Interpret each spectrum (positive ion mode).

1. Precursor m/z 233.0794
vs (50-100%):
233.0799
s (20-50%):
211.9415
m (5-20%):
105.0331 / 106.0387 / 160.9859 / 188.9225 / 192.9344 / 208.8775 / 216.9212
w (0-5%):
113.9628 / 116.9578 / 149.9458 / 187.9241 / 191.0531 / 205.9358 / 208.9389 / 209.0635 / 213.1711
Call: Best ion formula, uncertain: C13H13O4+. A better scan would help confirm this. tR 11.2 min.

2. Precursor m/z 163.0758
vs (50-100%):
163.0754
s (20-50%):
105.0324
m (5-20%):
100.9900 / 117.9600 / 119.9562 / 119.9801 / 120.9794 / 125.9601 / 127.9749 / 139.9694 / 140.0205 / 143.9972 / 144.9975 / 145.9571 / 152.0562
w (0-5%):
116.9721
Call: Composition C10H11O2+; not identified further. A better scan would help confirm this. tR 11.3 min.

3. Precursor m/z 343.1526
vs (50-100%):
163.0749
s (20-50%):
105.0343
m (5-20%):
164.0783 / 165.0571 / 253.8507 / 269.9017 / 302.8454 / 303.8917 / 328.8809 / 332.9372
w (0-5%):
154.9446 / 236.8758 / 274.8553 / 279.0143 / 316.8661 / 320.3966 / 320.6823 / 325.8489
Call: Tentatively Di(propylene glycol) dibenzoate, CC(COCC(C)OC(=O)c1ccccc1)OC(=O)c1ccccc1 (C20H22O5, [M+H]+). tR 11.3 min.
Annotated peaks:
  105.0343 C7H5O+
  163.0749 C10H11O2+
Possible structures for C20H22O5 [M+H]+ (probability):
  Di(propylene glycol) dibenzoate, CC(COCC(C)OC(=O)c1ccccc1)OC(=O)c1ccccc1 52%
  2-(2-benzoyloxypropoxy)propyl benzoate, CC(COC(=O)c1ccccc1)OCC(C)OC(=O)c1ccccc1 7%
  3-(3-benzoyloxypropoxy)propyl benzoate, O=C(OCCCOCCCOC(=O)c1ccccc1)c1ccccc1 6%
  other 35%

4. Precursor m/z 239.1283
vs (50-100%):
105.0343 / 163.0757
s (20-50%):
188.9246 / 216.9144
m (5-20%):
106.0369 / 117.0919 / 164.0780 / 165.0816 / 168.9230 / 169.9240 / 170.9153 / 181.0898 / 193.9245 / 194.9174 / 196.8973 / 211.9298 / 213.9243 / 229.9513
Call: Best ion formula, uncertain: C13H19O4+. Class: Benzene and substituted derivatives. tR 11.4 min.
Annotated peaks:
  105.0343 C7H5O+
  163.0757 C10H11O2+ loss of C3H8O2
Possible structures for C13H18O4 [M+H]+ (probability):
  1-(2-hydroxypropoxy)propan-2-yl benzoate, CC(O)COCC(C)OC(=O)c1ccccc1 14%
  1-(1-hydroxypropan-2-yloxy)propan-2-yl benzoate, CC(CO)OCC(C)OC(=O)c1ccccc1 6%
  other 80%

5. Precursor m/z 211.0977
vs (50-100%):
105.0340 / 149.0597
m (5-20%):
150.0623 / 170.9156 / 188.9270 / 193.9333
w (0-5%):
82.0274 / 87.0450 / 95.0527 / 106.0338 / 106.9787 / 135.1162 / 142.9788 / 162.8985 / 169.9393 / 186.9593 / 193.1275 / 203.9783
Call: Likely 2-(2-Hydroxyethoxy)ethyl benzoate, O=C(OCCOCCO)c1ccccc1 (C11H14O4, [M+H]+). Class: Benzene and substituted derivatives. A better scan would help confirm this. tR 11.4 min.
Annotated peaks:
  105.0340 C7H5O+ benzoyl
  149.0597 C9H9O2+ (piece *CCOC(=O)c1ccccc1)
Possible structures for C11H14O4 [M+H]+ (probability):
  2-(2-Hydroxyethoxy)ethyl benzoate, O=C(OCCOCCO)c1ccccc1 71%
  other 29%

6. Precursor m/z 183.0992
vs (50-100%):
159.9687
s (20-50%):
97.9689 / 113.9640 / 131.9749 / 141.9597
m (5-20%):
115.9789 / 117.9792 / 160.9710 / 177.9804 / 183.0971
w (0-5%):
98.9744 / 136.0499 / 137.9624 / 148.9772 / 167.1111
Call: Reads as inorganic or metal-containing ion. tR 11.5 min.

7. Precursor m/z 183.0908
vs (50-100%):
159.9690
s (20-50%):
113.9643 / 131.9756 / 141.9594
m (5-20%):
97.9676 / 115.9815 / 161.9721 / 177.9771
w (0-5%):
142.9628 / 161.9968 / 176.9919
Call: Reads as inorganic or metal-containing ion. tR 11.5 min.

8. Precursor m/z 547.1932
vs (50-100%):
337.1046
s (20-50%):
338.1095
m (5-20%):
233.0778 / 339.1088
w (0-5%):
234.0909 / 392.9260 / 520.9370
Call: Best ion formula, uncertain: C30H31N2O6S+. A better scan would help confirm this. tR 11.6 min.
Annotated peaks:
  233.0778 C8H13N2O6+

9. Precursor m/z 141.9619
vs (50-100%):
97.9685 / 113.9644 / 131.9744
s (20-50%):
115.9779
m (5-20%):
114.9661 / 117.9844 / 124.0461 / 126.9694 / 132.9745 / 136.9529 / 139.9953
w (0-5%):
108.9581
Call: Reads as inorganic or metal-containing ion. tR 11.7 min.

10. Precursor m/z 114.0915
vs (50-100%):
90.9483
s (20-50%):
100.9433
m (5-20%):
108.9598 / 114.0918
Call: Composition C6H12NO+; not identified further. A better scan would help confirm this. Much of the strong signal is not assigned to this ion. tR 11.7 min.

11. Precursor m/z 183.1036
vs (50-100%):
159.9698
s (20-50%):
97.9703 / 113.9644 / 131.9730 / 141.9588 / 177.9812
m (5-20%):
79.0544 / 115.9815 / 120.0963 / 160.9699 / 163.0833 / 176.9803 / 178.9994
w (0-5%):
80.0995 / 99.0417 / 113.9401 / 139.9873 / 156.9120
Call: Reads as inorganic or metal-containing ion. tR 11.8 min.

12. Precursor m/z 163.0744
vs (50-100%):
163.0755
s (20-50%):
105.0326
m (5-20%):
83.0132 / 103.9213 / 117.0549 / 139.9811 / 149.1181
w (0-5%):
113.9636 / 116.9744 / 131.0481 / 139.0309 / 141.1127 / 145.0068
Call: Best ion formula, uncertain: C10H11O2+. A better scan would help confirm this. tR 11.9 min.

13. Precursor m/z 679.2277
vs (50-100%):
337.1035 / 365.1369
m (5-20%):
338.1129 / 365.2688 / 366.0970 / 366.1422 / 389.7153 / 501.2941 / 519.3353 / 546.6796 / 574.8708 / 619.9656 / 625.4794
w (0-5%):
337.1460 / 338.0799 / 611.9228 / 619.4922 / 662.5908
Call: Formula candidates: C38H35N2O10+ 0.10. tR 11.9 min.

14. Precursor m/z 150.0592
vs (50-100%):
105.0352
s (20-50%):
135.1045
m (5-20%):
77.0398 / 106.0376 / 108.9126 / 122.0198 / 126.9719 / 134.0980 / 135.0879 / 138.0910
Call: Best ion formula, uncertain: C5H12NO2S+. tR 12.0 min.

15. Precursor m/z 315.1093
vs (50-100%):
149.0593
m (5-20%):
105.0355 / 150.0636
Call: Formula candidates: C15H15N4O4+ 0.10. tR 12.0 min.

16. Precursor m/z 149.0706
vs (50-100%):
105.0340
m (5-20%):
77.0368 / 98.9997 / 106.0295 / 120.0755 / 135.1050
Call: C8H9N2O+; most likely C8H8N2O as [M+H]+. No structure assigned. tR 12.0 min.
Annotated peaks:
  105.0340 C7H5O+ loss of CH4N2
  106.0295 C6H4NO+ loss of C2H5N

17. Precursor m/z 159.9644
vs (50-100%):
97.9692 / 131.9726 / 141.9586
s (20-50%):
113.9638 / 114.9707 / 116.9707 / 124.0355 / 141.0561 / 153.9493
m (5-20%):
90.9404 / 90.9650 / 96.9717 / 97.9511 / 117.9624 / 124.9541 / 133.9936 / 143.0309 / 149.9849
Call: Reads as inorganic or metal-containing ion. tR 12.0 min.

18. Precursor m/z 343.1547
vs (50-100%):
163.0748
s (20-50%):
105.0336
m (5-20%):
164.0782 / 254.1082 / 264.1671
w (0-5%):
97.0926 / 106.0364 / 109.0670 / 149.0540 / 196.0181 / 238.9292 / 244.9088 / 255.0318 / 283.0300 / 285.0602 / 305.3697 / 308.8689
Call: [M+H]+ of C20H22O5; probably Di(propylene glycol) dibenzoate, CC(COCC(C)OC(=O)c1ccccc1)OC(=O)c1ccccc1 or a near isomer. A better scan would help confirm this. tR 12.1 min.
Annotated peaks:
  105.0336 C7H5O+
  163.0748 C10H11O2+
Possible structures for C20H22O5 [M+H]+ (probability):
  Di(propylene glycol) dibenzoate, CC(COCC(C)OC(=O)c1ccccc1)OC(=O)c1ccccc1 40%
  2-(2-benzoyloxypropoxy)propyl benzoate, CC(COC(=O)c1ccccc1)OCC(C)OC(=O)c1ccccc1 9%
  3-(3-benzoyloxypropoxy)propyl benzoate, O=C(OCCCOCCCOC(=O)c1ccccc1)c1ccccc1 8%
  2-(1-benzoyloxypropan-2-yloxy)propyl benzoate, CC(COC(=O)c1ccccc1)OC(C)COC(=O)c1ccccc1 7%
  other 36%

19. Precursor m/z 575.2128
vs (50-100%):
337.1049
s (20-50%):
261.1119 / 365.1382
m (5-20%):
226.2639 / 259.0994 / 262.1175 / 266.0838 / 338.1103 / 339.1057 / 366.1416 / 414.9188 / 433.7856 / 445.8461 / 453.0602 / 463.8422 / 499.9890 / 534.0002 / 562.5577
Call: Best ion formula, uncertain: C29H35O12+. tR 12.1 min.
Annotated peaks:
  261.1119 C15H17O4+
  337.1049 C20H17O5+
  339.1057 C16H19O8+
  365.1382 C22H21O5+

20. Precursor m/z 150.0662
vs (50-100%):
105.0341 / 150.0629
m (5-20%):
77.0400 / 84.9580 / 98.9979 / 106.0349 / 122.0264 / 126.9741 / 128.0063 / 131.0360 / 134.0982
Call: Composition C7H8N3O+; not identified further. A better scan would help confirm this. tR 12.1 min.

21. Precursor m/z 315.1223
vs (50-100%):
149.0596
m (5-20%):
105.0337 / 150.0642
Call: [M+H]+ of C18H18O5; probably Diethylene glycol dibenzoate, O=C(OCCOCCOC(=O)c1ccccc1)c1ccccc1 or a near isomer. tR 12.1 min.
Annotated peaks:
  105.0337 C7H5O+
  149.0596 C9H9O2+
Possible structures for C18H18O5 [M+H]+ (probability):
  Diethylene glycol dibenzoate, O=C(OCCOCCOC(=O)c1ccccc1)c1ccccc1 42%
  other 58%

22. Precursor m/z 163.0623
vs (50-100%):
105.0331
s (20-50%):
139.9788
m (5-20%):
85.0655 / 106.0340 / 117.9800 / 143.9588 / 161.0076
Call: Best ion formula, uncertain: C7H7N4O+. A better scan would help confirm this. tR 12.3 min.

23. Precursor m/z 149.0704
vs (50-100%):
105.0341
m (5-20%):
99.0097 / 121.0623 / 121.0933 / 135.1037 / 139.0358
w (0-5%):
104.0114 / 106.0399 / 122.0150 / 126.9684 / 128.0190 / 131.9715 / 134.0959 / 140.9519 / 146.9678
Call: C8H9N2O+; most likely C8H8N2O as [M+H]+. No structure assigned. A better scan would help confirm this. tR 12.6 min.
Annotated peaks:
  105.0341 C7H5O+ loss of CH4N2
Possible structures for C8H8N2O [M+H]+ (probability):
  2-hydrazinylidene-1-phenylethanone, NN=CC(=O)c1ccccc1 12%
  other 88%

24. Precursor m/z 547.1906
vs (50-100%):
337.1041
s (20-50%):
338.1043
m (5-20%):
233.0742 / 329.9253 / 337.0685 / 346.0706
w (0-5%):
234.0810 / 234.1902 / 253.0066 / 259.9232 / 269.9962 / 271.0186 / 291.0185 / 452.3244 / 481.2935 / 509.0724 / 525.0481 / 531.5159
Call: Best ion formula, uncertain: C30H31N2O6S+. A better scan would help confirm this. tR 12.7 min.
Annotated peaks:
  233.0742 C12H13N2OS+
  337.1041 C24H17S+
  338.1043 C16H20NO5S+
  346.0706 C20H12NO5+

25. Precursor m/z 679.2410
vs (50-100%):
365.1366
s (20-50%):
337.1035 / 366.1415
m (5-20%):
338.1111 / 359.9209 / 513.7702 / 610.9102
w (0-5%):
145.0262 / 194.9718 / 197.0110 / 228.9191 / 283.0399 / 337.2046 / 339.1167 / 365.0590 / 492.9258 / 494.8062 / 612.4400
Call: Best ion formula, uncertain: C35H35N8O5S+. A better scan would help confirm this. tR 12.7 min.
Possible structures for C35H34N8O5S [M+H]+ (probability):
  [C-]#[N+]C(=Cc1cc2c(s1)-c1ccc(N(C)CCOC(=O)NCc3ccc(COc4nc(N)nc5nc[nH]c45)cc3)cc1C2(C)C)C(=O)OC 19%
  COC(=O)C(C#N)=Cc1cc2c(s1)-c1ccc(N(C)CCOC(=O)NCc3ccc(COc4nc(N)nc5nc[nH]c45)cc3)cc1C2(C)C 7%
  other 74%

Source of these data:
Organism or sample type: Homo sapiens
Mass spectrometer: maXis
Sample metadata: material: feces
Dataset: Danone fermentation study
Repository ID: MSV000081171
